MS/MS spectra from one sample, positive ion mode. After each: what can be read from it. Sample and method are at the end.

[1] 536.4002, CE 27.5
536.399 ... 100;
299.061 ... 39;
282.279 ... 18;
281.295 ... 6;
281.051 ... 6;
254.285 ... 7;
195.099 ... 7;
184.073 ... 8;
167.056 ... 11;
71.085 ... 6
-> Low-mass fragments fit 167.056 C6H7N4O2+, 71.085 C5H11+.

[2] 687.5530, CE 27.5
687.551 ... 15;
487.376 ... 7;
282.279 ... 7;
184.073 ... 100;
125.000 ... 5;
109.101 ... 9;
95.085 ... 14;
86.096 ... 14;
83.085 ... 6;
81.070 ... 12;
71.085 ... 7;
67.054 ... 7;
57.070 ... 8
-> Low-mass fragments fit 109.101 C8H13+, 95.085 C7H11+, 86.096 C5H12N+, 83.085 C6H11+, 81.070 C6H9+, 71.085 C5H11+, 67.054 C5H7+, 57.070 C4H9+.

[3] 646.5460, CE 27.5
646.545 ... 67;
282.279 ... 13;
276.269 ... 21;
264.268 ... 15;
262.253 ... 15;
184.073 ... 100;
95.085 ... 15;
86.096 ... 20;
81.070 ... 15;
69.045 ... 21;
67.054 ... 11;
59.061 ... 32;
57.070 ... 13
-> Low-mass fragments fit 95.085 C7H11+, 86.096 C5H12N+, 81.070 C6H9+, 69.045 C3H5N2+, 67.054 C5H7+, 59.061 C2H7N2+, 57.070 C4H9+.
